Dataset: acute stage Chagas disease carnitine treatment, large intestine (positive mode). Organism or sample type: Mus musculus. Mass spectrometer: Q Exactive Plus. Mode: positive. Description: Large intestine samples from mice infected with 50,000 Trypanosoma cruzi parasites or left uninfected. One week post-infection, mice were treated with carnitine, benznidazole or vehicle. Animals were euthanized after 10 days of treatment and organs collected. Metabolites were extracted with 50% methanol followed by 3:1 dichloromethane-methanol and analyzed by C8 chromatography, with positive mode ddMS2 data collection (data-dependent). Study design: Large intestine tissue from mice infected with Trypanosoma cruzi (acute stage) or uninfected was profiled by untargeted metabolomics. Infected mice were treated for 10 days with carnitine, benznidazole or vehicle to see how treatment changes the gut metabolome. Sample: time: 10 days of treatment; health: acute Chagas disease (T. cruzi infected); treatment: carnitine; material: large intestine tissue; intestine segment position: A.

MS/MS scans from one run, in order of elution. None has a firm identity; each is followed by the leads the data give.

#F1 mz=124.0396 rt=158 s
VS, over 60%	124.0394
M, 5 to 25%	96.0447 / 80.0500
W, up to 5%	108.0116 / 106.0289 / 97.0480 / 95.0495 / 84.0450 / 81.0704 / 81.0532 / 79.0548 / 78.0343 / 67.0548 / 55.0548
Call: Tentatively nicotinic acid, O=C(O)c1cccnc1 (C6H5NO2, [M+H]+).
Peaks: 78.0343: C5H4N+ loss of CH2O2; 80.0500: C5H6N+ loss of CO2; 96.0447: C5H6NO+ loss of CO; 106.0289: C6H4NO+ loss of H2O; 124.0394: C6H6NO2+ (precursor)
Candidates for C6H5NO2 [M+H]+, with the chance of each: nicotinic acid, O=C(O)c1cccnc1 (66%); something else (34%)

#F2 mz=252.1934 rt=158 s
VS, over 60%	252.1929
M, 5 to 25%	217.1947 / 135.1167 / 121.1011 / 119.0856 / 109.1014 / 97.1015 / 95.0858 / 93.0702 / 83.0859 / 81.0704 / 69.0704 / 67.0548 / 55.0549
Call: Ion C13H27NNaO2+, likely [M+Na]+ of C13H27NO2; structure open. Class: Fatty Acyls. Another ion of the same compound would help confirm this.
Peaks: 55.0549: C4H7+; 67.0548: C5H7+; 69.0704: C5H9+; 81.0704: C6H9+; 83.0859: C6H11+; 93.0702: C7H9+; 95.0858: C7H11+; 97.1015: C7H13+; 109.1014: C8H13+; 119.0856: C9H11+; 121.1011: C9H13+; 135.1167: C10H15+; 252.1929: C13H27NNaO2+ (precursor)

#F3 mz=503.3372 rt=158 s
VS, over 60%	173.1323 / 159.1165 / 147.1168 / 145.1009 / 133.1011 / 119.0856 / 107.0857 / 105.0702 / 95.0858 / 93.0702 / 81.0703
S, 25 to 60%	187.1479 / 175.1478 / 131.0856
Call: Small ions: 173.1323 C13H17+, 159.1165 C12H15+, 147.1168 C11H15+, 145.1009 C11H13+, 133.1011 C10H13+, 131.0856 C10H11+, 119.0856 C9H11+, 107.0857 C8H11+, 105.0702 C8H9+, 95.0858 C7H11+, 93.0702 C7H9+, 81.0703 C6H9+.

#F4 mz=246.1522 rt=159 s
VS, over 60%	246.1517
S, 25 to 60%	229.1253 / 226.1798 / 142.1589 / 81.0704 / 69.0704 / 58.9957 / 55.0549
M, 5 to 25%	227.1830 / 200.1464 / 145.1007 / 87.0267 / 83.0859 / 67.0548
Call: Tentatively 2-octyl-1,3-thiazolidine-4-carboxylic acid, CCCCCCCCC1NC(C(=O)O)CS1 (C12H23NO2S, [M+H]+).
Peaks: 55.0549: C4H7+; 58.9957: C2H3S+; 67.0548: C5H7+; 69.0704: C5H9+; 81.0704: C6H9+; 83.0859: C6H11+; 87.0267: C4H7S+; 142.1589: C9H20N+; 145.1007: C11H13+; 200.1464: C11H22NS+ loss of CH2O2; 229.1253: C12H21O2S+ loss of NH3; 246.1517: C12H24NO2S+ (precursor)
Candidates for C12H23NO2S [M+H]+, with the chance of each: 2-octyl-1,3-thiazolidine-4-carboxylic acid, CCCCCCCCC1NC(C(=O)O)CS1 (69%); something else (31%)

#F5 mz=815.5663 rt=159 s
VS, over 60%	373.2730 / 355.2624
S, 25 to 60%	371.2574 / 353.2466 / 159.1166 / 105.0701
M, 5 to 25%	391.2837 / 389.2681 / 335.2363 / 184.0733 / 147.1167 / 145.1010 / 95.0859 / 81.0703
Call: Small ions: 159.1166 C12H15+, 147.1167 C11H15+, 145.1010 C11H13+, 105.0701 C8H9+, 95.0859 C7H11+, 81.0703 C6H9+.

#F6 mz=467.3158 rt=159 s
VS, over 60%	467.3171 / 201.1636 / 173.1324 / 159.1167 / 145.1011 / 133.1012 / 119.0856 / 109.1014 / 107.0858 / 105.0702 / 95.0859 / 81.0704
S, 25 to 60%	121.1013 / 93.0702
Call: Small ions: 173.1324 C13H17+, 159.1167 C12H15+, 145.1011 C11H13+, 133.1012 C10H13+, 121.1013 C9H13+, 119.0856 C9H11+, 109.1014 C8H13+, 107.0858 C8H11+, 105.0702 C8H9+, 95.0859 C7H11+, 93.0702 C7H9+, 81.0704 C6H9+.

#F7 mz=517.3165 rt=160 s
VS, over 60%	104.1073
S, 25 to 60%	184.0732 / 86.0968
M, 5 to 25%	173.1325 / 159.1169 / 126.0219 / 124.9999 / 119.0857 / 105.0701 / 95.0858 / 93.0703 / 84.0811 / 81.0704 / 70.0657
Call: Small ions: 173.1325 C13H17+, 159.1169 C12H15+, 119.0857 C9H11+, 105.0701 C8H9+, 104.1073 C5H14NO+, 95.0858 C7H11+, 93.0703 C7H9+, 86.0968 C5H12N+, 84.0811 C5H10N+, 81.0704 C6H9+, 70.0657 C4H8N+. Commonly read as 104.1073 (choline), 84.0811 (lysine or pipecolate immonium), 70.0657 (proline immonium), though other structures fit.

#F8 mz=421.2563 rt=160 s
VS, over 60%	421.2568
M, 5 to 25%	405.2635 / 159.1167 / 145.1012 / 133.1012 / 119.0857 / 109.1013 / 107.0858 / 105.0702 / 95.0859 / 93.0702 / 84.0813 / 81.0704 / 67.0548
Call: Small ions: 159.1167 C12H15+, 145.1012 C11H13+, 133.1012 C10H13+, 119.0857 C9H11+, 109.1013 C8H13+, 107.0858 C8H11+, 105.0702 C8H9+, 95.0859 C7H11+, 93.0702 C7H9+, 84.0813 C5H10N+, 81.0704 C6H9+, 67.0548 C5H7+. Commonly read as 84.0813 (lysine or pipecolate immonium), though other structures fit.
